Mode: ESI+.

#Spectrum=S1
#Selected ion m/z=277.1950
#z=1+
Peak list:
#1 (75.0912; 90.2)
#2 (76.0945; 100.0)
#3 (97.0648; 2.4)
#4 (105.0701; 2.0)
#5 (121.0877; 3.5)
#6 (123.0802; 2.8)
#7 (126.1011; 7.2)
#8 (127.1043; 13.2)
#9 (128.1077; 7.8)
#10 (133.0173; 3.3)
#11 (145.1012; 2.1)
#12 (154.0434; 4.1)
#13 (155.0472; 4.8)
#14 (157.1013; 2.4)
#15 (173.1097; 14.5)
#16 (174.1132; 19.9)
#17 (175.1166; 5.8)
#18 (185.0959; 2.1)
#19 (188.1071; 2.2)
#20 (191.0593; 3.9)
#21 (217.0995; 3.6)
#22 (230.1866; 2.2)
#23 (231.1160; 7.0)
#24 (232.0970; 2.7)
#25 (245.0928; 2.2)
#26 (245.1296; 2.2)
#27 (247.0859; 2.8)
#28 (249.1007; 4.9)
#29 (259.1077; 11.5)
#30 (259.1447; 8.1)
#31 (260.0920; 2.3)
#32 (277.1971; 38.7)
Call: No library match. Formula: undetermined. By mass alone: 128.1077 C7H14NO+. Elutes at 204 s.

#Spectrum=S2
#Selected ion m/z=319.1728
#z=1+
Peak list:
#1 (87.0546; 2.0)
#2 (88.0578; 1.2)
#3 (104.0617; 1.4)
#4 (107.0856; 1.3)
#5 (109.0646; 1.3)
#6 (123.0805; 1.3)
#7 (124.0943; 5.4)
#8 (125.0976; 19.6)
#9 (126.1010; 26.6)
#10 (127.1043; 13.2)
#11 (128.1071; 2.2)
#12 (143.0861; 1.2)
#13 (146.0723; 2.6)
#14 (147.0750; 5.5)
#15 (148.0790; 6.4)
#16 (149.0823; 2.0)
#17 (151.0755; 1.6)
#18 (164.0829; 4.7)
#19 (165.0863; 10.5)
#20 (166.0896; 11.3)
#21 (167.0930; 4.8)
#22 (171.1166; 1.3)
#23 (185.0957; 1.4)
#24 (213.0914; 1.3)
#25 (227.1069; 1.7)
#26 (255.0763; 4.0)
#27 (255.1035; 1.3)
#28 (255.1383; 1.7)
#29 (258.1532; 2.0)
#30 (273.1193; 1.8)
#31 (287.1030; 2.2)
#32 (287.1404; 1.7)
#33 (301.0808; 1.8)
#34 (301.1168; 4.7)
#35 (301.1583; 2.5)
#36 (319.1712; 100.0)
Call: The ion is C13H28NaO7+. Another ion of the same compound would help confirm this. Elutes at 211 s.

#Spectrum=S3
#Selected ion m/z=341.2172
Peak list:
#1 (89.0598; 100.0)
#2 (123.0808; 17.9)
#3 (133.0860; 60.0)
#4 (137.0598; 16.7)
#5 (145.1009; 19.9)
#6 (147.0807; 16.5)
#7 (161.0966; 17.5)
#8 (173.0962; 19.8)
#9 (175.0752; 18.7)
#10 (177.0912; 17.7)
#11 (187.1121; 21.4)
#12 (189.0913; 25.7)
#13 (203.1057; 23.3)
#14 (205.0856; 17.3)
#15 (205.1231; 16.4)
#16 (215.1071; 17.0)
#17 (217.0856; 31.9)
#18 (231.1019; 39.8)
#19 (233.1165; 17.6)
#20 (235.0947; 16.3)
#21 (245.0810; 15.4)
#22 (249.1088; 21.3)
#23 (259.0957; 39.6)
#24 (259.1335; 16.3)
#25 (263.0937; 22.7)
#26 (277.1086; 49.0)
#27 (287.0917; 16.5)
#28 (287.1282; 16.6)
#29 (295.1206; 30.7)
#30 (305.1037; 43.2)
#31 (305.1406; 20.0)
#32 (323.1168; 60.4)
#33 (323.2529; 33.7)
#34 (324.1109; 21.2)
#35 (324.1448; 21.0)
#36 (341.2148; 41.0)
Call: Peaks explained: 187.1121 C13H15O+, 175.0752 C11H11O2+, 173.0962 C12H13O+, 145.1009 C11H13+, 133.0860 C6H13O3+, 89.0598 C4H9O2+. C15H33O8+; most likely C15H32O8 as [M+H]+. No structure assigned. Some main peaks are unassigned, so the spectrum may be mixed. Elutes at 229 s.

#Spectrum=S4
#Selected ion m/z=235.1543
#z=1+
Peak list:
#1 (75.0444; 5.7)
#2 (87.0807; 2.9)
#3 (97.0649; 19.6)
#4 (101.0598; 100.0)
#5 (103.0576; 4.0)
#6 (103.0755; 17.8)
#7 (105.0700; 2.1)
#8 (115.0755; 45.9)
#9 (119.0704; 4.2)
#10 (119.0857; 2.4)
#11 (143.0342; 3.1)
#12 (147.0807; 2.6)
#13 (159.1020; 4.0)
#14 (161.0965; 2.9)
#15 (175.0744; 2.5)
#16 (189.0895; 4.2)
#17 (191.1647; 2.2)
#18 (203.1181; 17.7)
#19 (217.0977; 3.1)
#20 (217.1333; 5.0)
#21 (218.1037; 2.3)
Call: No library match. Candidate ion formulas, none certain: C11H23O5+, score 0.70. The first would be C11H22O5 as [M+H]+. If C11H23O5+: main product ions: 119.0704 C5H11O3+, 115.0755 C6H11O2+, 103.0755 C5H11O2+, 101.0598 C5H9O2+, 97.0649 C6H9O+, 75.0444 C3H7O2+. Elutes at 224 s.

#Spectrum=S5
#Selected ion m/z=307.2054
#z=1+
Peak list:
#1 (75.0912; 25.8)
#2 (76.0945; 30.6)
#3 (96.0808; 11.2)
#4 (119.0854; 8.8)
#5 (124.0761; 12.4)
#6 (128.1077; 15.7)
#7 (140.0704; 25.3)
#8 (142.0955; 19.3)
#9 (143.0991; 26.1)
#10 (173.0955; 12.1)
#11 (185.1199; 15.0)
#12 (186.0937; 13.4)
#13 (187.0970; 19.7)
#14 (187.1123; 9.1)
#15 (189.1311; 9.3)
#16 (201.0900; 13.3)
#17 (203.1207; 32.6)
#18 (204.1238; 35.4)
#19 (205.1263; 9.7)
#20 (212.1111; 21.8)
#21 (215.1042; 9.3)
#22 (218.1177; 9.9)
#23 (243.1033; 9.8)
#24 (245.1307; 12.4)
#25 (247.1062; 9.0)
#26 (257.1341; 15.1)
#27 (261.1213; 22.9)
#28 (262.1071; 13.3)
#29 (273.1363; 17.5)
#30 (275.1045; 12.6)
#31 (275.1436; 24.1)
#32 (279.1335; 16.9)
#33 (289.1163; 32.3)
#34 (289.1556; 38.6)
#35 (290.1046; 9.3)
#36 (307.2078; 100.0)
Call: Best ion formula, uncertain: C22H27O+. This spectrum alone may not be enough to confirm it. Elutes at 222 s.

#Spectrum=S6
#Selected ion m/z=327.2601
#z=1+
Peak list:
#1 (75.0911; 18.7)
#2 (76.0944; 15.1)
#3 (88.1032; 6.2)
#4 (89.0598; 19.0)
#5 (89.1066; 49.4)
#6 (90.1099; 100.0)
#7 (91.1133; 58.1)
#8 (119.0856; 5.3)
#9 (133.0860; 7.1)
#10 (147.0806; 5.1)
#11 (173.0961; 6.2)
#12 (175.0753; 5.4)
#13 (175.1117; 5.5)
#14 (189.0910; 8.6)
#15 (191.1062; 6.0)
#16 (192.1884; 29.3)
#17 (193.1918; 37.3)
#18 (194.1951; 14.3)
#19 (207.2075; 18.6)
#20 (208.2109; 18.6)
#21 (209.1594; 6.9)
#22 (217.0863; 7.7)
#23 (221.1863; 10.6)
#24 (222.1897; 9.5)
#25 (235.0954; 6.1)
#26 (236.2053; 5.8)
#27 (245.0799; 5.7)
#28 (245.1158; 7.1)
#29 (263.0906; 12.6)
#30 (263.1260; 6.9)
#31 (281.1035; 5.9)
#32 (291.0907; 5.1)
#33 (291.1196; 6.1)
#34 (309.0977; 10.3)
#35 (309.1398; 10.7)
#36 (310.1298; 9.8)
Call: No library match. Formula: undetermined. By mass alone: 133.0860 C6H13O3+, 119.0856 C9H11+, 89.0598 C4H9O2+. Often a marker: 89.0598 (polyethylene glycol unit); isomers are possible. Elutes at 216 s.

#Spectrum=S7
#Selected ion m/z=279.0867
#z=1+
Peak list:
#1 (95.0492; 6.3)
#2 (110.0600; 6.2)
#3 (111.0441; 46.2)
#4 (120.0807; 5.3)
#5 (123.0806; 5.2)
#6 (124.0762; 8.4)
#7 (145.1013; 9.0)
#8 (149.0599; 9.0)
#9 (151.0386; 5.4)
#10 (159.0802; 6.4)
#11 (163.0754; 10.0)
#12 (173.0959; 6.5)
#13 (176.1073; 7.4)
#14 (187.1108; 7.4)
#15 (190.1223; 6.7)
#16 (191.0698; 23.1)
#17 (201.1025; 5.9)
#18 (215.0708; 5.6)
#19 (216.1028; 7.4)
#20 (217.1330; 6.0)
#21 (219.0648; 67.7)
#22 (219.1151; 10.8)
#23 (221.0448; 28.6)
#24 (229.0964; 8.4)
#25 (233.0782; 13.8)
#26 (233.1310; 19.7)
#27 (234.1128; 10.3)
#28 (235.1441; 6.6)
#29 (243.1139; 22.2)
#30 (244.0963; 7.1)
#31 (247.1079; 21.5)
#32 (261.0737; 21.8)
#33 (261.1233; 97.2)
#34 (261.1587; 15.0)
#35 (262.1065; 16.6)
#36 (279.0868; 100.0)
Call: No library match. Formula: undetermined. Precursor loses C2H4O2 to 219.0648. By mass alone: 145.1013 C11H13+, 124.0762 C7H10NO+, 111.0441 C6H7O2+. Elutes at 189 s.

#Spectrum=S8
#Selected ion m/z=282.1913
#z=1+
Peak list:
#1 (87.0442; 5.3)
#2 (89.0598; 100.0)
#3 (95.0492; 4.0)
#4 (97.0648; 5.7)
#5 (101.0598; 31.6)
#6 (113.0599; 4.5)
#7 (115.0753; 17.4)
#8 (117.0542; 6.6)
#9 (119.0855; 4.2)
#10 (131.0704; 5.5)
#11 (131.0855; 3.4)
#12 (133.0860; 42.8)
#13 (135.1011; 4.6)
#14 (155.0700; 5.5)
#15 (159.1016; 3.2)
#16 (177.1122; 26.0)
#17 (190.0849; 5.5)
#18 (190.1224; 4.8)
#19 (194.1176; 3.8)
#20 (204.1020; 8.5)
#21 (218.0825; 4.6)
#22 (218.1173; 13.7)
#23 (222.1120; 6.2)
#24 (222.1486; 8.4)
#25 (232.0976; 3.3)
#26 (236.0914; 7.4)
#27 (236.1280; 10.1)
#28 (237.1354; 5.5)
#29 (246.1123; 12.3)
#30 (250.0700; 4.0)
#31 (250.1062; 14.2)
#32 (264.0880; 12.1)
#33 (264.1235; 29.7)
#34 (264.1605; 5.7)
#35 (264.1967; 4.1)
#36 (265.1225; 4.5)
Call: Fragment formulas: 133.0860 C6H13O3+, 89.0598 C4H9O2+. C12H28NO6+; most likely C12H24O6 as [M+NH4]+. No structure assigned. Elutes at 215 s.
Candidates for C12H24O6 [M+NH4]+, with the chance of each: 18-Crown-6, C1COCCOCCOCCOCCOCCO1, p=0.12; not listed, p=0.88

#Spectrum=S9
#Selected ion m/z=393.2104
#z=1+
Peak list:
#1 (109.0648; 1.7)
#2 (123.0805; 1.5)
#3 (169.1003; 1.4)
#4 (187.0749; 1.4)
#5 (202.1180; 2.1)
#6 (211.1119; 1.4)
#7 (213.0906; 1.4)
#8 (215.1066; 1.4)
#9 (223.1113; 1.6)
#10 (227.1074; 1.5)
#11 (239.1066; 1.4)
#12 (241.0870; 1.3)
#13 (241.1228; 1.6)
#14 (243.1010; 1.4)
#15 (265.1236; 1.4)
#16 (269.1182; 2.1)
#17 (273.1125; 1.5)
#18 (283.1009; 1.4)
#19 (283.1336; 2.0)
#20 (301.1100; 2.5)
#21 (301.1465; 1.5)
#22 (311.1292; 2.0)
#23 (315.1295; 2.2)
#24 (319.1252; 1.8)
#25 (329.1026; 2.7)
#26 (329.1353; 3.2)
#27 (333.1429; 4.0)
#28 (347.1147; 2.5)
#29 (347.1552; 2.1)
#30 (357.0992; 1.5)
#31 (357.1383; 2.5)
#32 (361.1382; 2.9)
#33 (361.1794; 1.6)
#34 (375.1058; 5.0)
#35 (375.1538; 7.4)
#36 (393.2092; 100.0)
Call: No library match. Formula: undetermined. By mass alone: 123.0805 C8H11O+, 109.0648 C7H9O+. Elutes at 221 s.

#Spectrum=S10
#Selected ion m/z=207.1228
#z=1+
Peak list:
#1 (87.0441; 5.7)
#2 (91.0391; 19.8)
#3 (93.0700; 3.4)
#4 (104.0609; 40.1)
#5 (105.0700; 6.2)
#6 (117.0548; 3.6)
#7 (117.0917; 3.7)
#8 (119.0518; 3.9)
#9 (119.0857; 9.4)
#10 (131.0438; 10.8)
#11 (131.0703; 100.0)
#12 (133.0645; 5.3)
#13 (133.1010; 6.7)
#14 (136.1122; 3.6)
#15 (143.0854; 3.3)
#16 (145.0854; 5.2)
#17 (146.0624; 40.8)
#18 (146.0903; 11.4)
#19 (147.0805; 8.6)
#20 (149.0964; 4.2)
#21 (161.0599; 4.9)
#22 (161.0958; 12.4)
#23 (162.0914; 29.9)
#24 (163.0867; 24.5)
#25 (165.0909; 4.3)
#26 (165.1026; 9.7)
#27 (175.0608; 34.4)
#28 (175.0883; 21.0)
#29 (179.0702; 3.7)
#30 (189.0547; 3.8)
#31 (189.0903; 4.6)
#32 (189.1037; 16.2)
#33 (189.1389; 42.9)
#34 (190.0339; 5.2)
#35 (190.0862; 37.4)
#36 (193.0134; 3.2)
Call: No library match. Formula: undetermined. By mass alone: 165.1026 C9H13N2O+, 131.0703 C6H11O3+, 91.0391 C3H7O3+. Elutes at 230 s.

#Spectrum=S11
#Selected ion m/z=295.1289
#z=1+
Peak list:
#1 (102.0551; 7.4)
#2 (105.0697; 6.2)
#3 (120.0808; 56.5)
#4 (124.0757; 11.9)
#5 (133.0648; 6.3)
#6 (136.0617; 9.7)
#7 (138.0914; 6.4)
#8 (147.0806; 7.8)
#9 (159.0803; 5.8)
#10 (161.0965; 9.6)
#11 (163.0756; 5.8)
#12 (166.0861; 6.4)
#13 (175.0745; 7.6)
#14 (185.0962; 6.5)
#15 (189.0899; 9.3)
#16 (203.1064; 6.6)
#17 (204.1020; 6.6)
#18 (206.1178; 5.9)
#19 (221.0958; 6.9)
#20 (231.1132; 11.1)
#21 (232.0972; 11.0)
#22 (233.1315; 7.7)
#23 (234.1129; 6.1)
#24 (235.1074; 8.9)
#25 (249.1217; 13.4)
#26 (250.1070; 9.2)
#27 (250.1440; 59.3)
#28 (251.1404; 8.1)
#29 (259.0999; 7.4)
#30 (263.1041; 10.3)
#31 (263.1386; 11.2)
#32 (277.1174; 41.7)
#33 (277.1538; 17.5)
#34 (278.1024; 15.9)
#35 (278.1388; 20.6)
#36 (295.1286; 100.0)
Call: Fragment formulas: 278.1024 C14H16NO5+, 120.0808 C8H10N+. The ion is C14H19N2O5+. Elutes at 190 s.

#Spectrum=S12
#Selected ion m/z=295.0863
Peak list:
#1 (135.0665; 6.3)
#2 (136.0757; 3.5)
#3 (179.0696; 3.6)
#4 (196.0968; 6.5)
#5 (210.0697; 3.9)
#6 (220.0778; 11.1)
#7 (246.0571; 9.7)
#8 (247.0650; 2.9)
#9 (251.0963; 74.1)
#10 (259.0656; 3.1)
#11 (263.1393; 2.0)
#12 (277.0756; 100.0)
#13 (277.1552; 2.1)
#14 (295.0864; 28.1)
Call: C12H15N4O3S+; most likely C12H14N4O3S as [M+H]+. No structure assigned. Elutes at 219 s.

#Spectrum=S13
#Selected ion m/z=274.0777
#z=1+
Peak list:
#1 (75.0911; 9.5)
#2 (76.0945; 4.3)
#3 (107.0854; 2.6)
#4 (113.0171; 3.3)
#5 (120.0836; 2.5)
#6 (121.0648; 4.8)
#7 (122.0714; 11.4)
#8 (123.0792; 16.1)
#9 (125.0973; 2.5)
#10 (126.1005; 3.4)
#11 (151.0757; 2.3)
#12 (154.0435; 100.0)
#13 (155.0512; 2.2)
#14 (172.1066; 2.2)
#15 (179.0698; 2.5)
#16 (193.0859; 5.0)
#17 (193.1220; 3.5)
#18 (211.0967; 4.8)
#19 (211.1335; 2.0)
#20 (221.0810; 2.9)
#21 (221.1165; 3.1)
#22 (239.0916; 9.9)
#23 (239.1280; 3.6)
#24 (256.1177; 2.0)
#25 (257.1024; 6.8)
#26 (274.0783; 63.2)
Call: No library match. Candidate ion formulas, none certain: C11H17ClN3OS+, score 0.11. By mass alone: 122.0714 C6H8N3+. Elutes at 205 s.

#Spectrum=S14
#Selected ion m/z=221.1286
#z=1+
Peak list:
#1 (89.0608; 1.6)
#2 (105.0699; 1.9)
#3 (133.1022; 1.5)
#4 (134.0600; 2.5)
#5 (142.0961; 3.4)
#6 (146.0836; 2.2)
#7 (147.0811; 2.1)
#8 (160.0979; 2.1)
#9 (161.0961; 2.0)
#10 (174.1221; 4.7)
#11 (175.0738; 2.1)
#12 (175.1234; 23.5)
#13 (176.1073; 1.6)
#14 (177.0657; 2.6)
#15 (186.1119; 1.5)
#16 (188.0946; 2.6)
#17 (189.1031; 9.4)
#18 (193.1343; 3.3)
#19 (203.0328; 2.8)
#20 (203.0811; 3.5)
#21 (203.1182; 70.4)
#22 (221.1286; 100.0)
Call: Fragments: 203.1182 C12H15N2O+, 193.1343 C11H17N2O+, 189.1031 C11H13N2O+, 175.1234 C11H15N2+. C12H17N2O2+; most likely C12H16N2O2 as [M+H]+. No structure assigned. Elutes at 189 s.

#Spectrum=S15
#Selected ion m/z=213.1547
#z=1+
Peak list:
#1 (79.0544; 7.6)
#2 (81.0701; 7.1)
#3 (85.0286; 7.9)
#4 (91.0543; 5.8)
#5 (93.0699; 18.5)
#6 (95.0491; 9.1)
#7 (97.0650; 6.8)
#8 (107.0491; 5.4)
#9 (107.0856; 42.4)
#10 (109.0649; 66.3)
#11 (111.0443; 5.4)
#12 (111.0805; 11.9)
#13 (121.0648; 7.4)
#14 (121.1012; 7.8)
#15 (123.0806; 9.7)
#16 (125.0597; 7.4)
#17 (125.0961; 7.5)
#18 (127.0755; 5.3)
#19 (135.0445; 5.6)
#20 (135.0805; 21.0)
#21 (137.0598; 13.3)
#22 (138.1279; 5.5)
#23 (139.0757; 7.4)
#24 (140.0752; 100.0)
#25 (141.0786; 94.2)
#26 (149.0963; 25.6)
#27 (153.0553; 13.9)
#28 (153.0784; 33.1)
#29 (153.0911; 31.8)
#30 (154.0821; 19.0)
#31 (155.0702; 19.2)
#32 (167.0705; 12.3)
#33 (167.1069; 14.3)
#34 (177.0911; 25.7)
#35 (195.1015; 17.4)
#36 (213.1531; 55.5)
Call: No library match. Formula: undetermined. Precursor loses C3H9N to 154.0821. By mass alone: 138.1279 C9H16N+. Elutes at 236 s.

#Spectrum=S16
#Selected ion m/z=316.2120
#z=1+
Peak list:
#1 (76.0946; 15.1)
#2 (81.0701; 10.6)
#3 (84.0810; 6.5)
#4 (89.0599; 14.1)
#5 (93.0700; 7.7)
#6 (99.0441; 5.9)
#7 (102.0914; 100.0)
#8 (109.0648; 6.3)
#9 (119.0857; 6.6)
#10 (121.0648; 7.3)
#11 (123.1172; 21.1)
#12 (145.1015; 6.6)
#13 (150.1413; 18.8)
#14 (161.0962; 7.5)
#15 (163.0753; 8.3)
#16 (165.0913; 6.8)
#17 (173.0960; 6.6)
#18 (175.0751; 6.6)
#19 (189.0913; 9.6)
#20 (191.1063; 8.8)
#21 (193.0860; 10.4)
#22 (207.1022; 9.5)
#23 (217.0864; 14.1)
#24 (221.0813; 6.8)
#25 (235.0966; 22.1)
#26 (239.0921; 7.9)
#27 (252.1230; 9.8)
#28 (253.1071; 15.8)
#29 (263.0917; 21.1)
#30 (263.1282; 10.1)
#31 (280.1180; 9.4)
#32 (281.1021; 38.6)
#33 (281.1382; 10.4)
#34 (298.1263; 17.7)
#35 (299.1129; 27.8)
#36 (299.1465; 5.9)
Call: C16H30NO5+; most likely C16H29NO5 as [M+H]+. No structure assigned. Elutes at 205 s.

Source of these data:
Source given for the study: environmental samples
Mass spectrometer: Q Exactive
Study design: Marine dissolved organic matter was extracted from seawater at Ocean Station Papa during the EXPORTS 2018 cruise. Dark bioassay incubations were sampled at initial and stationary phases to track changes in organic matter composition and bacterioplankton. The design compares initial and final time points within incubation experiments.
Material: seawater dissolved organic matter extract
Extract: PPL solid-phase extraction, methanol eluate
Setting: dark incubation experiment
Time: initial
Project: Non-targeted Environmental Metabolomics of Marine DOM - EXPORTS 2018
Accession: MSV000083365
